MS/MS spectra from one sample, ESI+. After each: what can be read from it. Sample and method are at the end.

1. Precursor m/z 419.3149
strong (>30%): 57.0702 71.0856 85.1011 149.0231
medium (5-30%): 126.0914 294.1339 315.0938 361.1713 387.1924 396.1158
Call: [M+H]+ of C26H42O4; a weak lead is Diisononyl phthalate, CC(C)CCCCCCOC(=O)c1ccccc1C(=O)OCCCCCCC(C)C or something close to it. Likely class: Benzene and substituted derivatives. A better scan would help confirm this. (p = 0.52). It comes off at 11.6 min.
Possible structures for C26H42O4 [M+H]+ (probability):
Diisononyl phthalate, CC(C)CCCCCCOC(=O)c1ccccc1C(=O)OCCCCCCC(C)C 0.52
Bis(3,5,5-trimethylhexyl) phthalate, CC(CCOC(=O)c1ccccc1C(=O)OCCC(C)CC(C)(C)C)CC(C)(C)C 0.04
not listed 0.44
Annotated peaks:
57.0702 C4H9+
71.0856 C5H11+
85.1011 C6H13+
149.0231 C8H5O3+

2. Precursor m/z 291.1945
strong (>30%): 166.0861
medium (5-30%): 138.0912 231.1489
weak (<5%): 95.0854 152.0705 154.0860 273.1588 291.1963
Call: Best ion formula, uncertain: C18H27O3+. A better scan would help confirm this. Much of the strong signal is not assigned to this ion. It comes off at 11.4 min.

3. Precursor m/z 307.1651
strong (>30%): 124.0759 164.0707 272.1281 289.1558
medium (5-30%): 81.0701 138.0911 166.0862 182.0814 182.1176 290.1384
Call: Ion C16H23N2O4+, likely [M+H]+ of C16H22N2O4; structure open. (p = 0.72). It comes off at 10.6 min.
Annotated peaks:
81.0701 C6H9+
124.0759 C7H10NO+
138.0911 C8H12NO+
164.0707 C9H10NO2+
166.0862 C9H12NO2+
182.0814 C9H12NO3+
182.1176 C10H16NO2+
272.1281 C16H18NO3+ (loss of H2O + NH3)
290.1384 C16H20NO4+ (loss of NH3)

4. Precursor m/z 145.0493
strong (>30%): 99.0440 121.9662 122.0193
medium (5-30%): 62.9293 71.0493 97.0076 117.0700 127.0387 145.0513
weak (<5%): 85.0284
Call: Composition C6H9O4+; not identified further. Much of the strong signal is not assigned to this ion. It comes off at 11.2 min.

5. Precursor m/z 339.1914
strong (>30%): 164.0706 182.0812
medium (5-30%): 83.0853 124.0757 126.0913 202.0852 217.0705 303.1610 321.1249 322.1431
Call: Ranked ion formulas (unconfirmed): C17H27N2O5+ (62% of fragment height). Top candidate: [M+H]+ of C17H26N2O5. Under C17H27N2O5+: main product ions: 182.0812 C9H12NO3+, 164.0706 C9H10NO2+, 126.0913 C7H12NO+, 124.0757 C7H10NO+, 83.0853 C6H11+. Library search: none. It comes off at 11.3 min.

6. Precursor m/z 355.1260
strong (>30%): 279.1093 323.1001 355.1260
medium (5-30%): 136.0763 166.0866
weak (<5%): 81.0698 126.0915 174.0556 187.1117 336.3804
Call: Precursor loses CH4O to 323.1001. By mass alone: 166.0866 C9H12NO2+. Ranked ion formulas (unconfirmed): C17H20N2NaO5+ (66% of fragment height). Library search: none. It comes off at 11.7 min.

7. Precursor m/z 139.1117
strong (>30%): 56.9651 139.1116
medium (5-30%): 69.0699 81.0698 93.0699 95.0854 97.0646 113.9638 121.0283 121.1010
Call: Composition C9H15O+; not identified further. It comes off at 11.6 min.

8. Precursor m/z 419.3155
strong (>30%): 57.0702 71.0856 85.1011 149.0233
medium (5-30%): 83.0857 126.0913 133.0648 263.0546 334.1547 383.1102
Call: Ion C26H43O4+, likely [M+H]+ of C26H42O4; structure open. Likely class: Benzene and substituted derivatives. (p = 0.95). It comes off at 11.1 min.
Possible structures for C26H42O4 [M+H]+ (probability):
Diisononyl phthalate, CC(C)CCCCCCOC(=O)c1ccccc1C(=O)OCCCCCCC(C)C 0.30
Bis(3,5,5-trimethylhexyl) phthalate, CC(CCOC(=O)c1ccccc1C(=O)OCCC(C)CC(C)(C)C)CC(C)(C)C 0.08
Maxacalcitol, C=C1C(=CC=C2CCCC3(C)C2CCC3C(C)OCCC(C)(C)O)CC(O)CC1O 0.06
bis(2,4-dimethylheptyl) benzene-1,2-dicarboxylate, CCCC(C)CC(C)COC(=O)c1ccccc1C(=O)OCC(C)CC(C)CCC 0.04
CC(C)CCCCCCCOC(=O)c1ccccc1C(=O)OCCCCCC(C)C 0.03
not listed 0.49
Annotated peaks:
57.0702 C4H9+
71.0856 C5H11+
83.0857 C6H11+
85.1011 C6H13+
133.0648 C9H9O+
149.0233 C8H5O3+

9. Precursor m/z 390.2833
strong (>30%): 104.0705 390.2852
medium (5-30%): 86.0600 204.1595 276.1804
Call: By mass alone: 104.0705 C4H10NO2+, 86.0600 C4H8NO+. Ranked ion formulas (unconfirmed): C20H40NO6+ (100% of fragment height). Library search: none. It comes off at 11.5 min.

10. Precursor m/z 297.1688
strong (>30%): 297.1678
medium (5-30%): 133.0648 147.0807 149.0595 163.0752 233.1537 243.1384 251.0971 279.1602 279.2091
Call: Precursor loses 3 H2O to 243.1384, CH2O2 + H2O to 233.1537. Formula: undetermined. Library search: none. It comes off at 11.0 min.

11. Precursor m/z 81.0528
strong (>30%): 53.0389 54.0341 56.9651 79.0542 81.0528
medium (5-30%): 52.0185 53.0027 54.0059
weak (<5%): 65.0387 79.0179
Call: Formula: undetermined. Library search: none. It comes off at 11.7 min.

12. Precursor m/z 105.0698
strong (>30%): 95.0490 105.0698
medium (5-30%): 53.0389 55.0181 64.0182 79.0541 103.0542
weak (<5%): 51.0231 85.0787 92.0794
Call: Composition C8H9+; not identified further. It comes off at 11.5 min.

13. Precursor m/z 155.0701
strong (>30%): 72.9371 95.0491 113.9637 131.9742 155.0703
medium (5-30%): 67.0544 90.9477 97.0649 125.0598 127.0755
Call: Composition C8H11O3+; not identified further. It comes off at 11.2 min.

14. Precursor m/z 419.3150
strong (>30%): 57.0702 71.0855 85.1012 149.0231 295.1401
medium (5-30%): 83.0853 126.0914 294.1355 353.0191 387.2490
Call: Ion C26H43O4+, likely [M+H]+ of C26H42O4; structure open. (p = 0.94). It comes off at 11.4 min.
Possible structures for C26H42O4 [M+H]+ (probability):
Diisononyl phthalate, CC(C)CCCCCCOC(=O)c1ccccc1C(=O)OCCCCCCC(C)C 0.30
Bis(3,5,5-trimethylhexyl) phthalate, CC(CCOC(=O)c1ccccc1C(=O)OCCC(C)CC(C)(C)C)CC(C)(C)C 0.05
bis(2,4-dimethylheptyl) benzene-1,2-dicarboxylate, CCCC(C)CC(C)COC(=O)c1ccccc1C(=O)OCC(C)CC(C)CCC 0.03
not listed 0.62
Annotated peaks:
57.0702 C4H9+
71.0855 C5H11+
83.0853 C6H11+
85.1012 C6H13+
149.0231 C8H5O3+

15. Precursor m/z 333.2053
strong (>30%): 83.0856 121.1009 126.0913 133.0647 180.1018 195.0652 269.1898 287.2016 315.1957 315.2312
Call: Precursor loses H2O to 315.1957, CH2O2 + H2O to 269.1898. By mass alone: 126.0913 C7H12NO+, 121.1009 C9H13+, 83.0856 C6H11+. Formula: undetermined. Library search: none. It comes off at 11.2 min.

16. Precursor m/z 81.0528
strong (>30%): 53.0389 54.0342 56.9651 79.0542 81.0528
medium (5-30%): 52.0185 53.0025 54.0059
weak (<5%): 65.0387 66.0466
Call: Formula: undetermined. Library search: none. It comes off at 11.3 min.

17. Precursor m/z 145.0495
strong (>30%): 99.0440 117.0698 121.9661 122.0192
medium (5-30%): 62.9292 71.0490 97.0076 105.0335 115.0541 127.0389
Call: Composition C6H9O4+; not identified further. It comes off at 10.8 min.

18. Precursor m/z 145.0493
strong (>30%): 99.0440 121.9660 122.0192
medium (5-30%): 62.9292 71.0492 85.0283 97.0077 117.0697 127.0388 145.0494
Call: Composition C6H9O4+; not identified further. It comes off at 11.5 min.

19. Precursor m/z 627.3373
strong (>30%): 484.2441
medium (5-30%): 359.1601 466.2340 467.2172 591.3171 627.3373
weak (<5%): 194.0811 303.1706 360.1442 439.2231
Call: Ion C33H47N4O8+, likely [M+H]+ of C33H46N4O8; structure open. Likely class: Tetrapyrroles and derivatives. (p = 0.79). It comes off at 10.7 min.
Annotated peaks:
194.0811 C10H12NO3+
359.1601 C19H23N2O5+
466.2340 C26H32N3O5+
467.2172 C26H31N2O6+
484.2441 C26H34N3O6+
591.3171 C33H43N4O6+ (loss of 2 H2O)
627.3373 C33H47N4O8+ precursor

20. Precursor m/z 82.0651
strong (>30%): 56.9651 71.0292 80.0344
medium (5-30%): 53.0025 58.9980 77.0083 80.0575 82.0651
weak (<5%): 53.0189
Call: Composition C5H8N+; not identified further. This ion alone may not settle the call. Much of the strong signal is not assigned to this ion. It comes off at 11.0 min.

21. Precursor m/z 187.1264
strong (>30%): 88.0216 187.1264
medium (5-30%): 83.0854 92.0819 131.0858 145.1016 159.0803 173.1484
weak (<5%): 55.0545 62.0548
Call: [M+H]+ of C9H18N2S; best candidate, uncertain: 3-cyclohexyl-1,1-dimethylthiourea, CN(C)C(=S)NC1CCCCC1. (p = 0.54). It comes off at 11.5 min.
Possible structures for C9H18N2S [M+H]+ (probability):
3-cyclohexyl-1,1-dimethylthiourea, CN(C)C(=S)NC1CCCCC1 0.54
not listed 0.46
Annotated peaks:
55.0545 C4H7+
83.0854 C6H11+
88.0216 C3H6NS+ (loss of C6H13N)
187.1264 C9H19N2S+ precursor

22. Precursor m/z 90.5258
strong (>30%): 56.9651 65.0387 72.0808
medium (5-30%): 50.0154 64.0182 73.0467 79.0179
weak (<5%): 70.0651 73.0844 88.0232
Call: Formula: undetermined. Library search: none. It comes off at 11.7 min.

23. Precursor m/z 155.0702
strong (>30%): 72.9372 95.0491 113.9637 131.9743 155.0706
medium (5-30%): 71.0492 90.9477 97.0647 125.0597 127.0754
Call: Composition C8H11O3+; not identified further. Much of the strong signal is not assigned to this ion. It comes off at 10.8 min.

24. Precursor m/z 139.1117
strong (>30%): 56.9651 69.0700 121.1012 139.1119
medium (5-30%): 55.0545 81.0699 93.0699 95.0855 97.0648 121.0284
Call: Composition C9H15O+; not identified further. (p = 1.00). It comes off at 11.3 min.
Possible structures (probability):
Trans,cis-2,6-Nonadienal, CCC=CCCC=CC=O as [M+H]+ 0.10
4-Hydroxynonenal, CCCCCC(O)C=CC=O as [M+H-H2O]+ 0.05
2-prop-2-enylcyclohexan-1-one, C=CCC1CCCCC1=O as [M+H]+ 0.03
not listed 0.82
Annotated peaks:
55.0545 C4H7+ (loss of C5H8O)
69.0700 C5H9+ (loss of C4H6O)
81.0699 C6H9+ (loss of C3H6O)
93.0699 C7H9+ (loss of C2H6O)
95.0855 C7H11+ (loss of C2H4O)
97.0648 C6H9O+ (loss of C3H6)
121.1012 C9H13+ (loss of H2O)
139.1119 C9H15O+ precursor

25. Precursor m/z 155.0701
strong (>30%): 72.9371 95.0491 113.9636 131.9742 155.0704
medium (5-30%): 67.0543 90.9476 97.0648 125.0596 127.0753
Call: Composition C8H11O3+; not identified further. May be an in-source fragment. Much of the strong signal is not assigned to this ion. It comes off at 10.9 min.

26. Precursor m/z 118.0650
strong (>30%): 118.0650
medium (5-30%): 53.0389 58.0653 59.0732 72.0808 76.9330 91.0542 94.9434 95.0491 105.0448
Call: Best ion formula, uncertain: C8H8N+. It comes off at 11.7 min.

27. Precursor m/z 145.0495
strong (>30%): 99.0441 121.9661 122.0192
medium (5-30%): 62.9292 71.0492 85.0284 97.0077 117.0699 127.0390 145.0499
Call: Composition C6H9O4+; not identified further. It comes off at 10.7 min.

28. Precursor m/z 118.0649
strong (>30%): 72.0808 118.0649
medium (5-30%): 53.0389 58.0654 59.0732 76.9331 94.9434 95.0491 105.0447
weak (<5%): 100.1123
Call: Composition C8H8N+; not identified further. It comes off at 11.5 min.

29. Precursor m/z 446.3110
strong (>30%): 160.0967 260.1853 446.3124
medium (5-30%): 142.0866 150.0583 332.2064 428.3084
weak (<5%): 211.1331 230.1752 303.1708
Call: Best ion formula, uncertain: C23H44NO7+. (p = 0.50). It comes off at 11.6 min.
Possible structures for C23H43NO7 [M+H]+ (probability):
CCC1CCC(C)C(OC2C(C)CC(C)C(OC3OCC(C)(O)C(NC)C3O)C2O)O1 0.18
not listed 0.82
Annotated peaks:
142.0866 C7H12NO2+
160.0967 C7H14NO3+
230.1752 C12H24NO3+
260.1853 C13H26NO4+
332.2064 C16H30NO6+
446.3124 C23H44NO7+ precursor

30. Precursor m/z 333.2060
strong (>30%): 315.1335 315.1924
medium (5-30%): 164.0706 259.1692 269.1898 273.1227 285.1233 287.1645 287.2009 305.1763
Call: Ion C20H29O4+, likely [M+H]+ of C20H28O4; structure open. It comes off at 10.7 min.

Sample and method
Organism: Homo sapiens
Method: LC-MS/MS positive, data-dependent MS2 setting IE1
Treatment: vegan diet
Extract: wet
Material: stool
Study: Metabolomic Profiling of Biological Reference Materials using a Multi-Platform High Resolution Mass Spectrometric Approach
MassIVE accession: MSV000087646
